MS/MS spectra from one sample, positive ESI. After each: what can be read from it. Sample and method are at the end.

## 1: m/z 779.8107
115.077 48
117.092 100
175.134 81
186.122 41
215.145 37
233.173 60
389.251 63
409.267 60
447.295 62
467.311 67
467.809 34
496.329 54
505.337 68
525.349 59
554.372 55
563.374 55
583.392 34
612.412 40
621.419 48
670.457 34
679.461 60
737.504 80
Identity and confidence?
Small ions: 117.092 C6H13O2+. Formula: undetermined. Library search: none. It comes off at 654 s.

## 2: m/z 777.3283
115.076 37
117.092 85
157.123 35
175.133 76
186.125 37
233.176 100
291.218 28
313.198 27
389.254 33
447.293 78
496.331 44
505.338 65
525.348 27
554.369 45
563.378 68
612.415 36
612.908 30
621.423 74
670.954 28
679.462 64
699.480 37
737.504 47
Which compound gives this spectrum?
Small ions: 117.092 C6H13O2+. Formula: undetermined. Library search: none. It comes off at 659 s.

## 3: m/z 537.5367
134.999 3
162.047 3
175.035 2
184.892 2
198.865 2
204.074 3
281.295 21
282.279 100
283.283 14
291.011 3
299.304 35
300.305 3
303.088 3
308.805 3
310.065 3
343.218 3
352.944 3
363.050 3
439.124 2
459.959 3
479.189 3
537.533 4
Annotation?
Ion C34H69N2O2+, likely [M+H]+ of C34H68N2O2; structure open. A better scan would help confirm this. It comes off at 667 s.
Candidates for C34H68N2O2 [M+H]+, with the chance of each: 0.41 N-[2-(hexadecanoylamino)ethyl]hexadecanamide, CCCCCCCCCCCCCCCC(=O)NCCNC(=O)CCCCCCCCCCCCCCC | 0.59 not listed
Fragment ions: m/z 281.295 C18H37N2+ | m/z 282.279 C18H36NO+ | m/z 299.304 C18H39N2O+ | m/z 537.533 C34H69N2O2+ (precursor)

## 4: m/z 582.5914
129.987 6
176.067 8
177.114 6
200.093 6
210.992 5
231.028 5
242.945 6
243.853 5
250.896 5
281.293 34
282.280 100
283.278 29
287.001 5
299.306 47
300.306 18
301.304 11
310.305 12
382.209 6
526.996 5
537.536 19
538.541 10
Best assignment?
Tentatively N-[2-(hexadecanoylamino)ethyl]octadecanamide, CCCCCCCCCCCCCCCCCC(=O)NCCNC(=O)CCCCCCCCCCCCCCC or a related isomer (C36H72N2O2, [M+NH4]+). It comes off at 672 s.
Candidates for C36H72N2O2 [M+NH4]+, with the chance of each: 0.69 N-[2-(hexadecanoylamino)ethyl]octadecanamide, CCCCCCCCCCCCCCCCCC(=O)NCCNC(=O)CCCCCCCCCCCCCCC | 0.31 not listed
Fragment ions: m/z 282.280 C18H36NO+ | m/z 299.306 C18H39N2O+ | m/z 537.536 C34H69N2O2+ (loss of C2H7N)

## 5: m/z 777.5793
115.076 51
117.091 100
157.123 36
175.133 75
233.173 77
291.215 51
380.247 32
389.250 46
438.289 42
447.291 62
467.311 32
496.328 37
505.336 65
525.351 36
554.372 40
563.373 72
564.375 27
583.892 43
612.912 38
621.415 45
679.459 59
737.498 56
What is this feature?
Small ions: 157.123 C9H17O2+, 117.091 C6H13O2+, 115.076 C6H11O2+. Formula: undetermined. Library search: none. It comes off at 697 s.

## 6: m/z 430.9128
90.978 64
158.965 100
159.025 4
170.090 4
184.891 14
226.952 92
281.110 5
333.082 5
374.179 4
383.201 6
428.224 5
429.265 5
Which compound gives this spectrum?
Probably not a sample metabolite as such: salt cluster ion, C6H6O12Na7+. It comes off at 729 s.

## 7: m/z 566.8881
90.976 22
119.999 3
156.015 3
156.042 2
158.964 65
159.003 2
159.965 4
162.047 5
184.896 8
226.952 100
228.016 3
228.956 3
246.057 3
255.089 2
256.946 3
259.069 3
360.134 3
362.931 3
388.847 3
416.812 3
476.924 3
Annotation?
Likely inorganic or metal-containing ion. It comes off at 729 s.

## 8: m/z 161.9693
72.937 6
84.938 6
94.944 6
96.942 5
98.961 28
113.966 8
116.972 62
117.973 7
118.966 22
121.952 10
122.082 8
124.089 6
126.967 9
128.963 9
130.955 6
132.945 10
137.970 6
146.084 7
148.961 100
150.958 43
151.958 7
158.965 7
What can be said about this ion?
Likely inorganic or metal-containing ion. It comes off at 732 s.

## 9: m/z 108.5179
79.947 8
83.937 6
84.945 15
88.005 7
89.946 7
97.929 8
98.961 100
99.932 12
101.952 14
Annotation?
Likely inorganic or metal-containing ion. It comes off at 732 s.

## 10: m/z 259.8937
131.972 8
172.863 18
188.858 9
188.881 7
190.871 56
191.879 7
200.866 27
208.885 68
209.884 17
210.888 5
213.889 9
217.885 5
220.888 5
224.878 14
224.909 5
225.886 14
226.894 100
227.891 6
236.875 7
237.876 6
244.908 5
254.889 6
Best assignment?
Likely inorganic or metal-containing ion. It comes off at 734 s.

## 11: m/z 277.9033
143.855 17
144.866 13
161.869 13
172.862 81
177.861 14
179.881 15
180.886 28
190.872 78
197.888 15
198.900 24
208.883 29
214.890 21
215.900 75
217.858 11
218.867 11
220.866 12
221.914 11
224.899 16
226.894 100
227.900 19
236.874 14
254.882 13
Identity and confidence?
Likely inorganic or metal-containing ion. It comes off at 742 s.

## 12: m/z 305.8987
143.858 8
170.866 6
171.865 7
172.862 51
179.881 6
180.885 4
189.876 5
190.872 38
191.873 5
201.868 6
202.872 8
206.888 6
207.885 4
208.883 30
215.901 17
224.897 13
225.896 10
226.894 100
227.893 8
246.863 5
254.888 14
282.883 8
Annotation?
Likely inorganic or metal-containing ion. It comes off at 747 s.

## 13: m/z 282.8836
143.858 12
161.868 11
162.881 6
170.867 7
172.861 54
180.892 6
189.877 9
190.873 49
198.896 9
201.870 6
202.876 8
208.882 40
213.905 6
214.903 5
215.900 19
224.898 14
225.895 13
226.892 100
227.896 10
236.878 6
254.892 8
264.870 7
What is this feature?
Likely inorganic or metal-containing ion. It comes off at 748 s.

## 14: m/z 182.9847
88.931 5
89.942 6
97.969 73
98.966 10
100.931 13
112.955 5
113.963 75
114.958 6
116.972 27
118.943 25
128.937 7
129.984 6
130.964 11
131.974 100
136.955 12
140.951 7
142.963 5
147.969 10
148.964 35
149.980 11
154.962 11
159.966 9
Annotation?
Likely inorganic or metal-containing ion. It comes off at 748 s.

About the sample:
Source: Mus musculus
MS platform: impact
This injection: extract: methanol-water (1:1); method: C18 RP-UHPLC, Bruker Maxis Impact, positive ESI; health: healthy; material: caecum tissue
Project: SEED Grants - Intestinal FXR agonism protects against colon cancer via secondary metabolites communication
Keywords: SEED Grants, Mouse, GNPS, Metabolomics
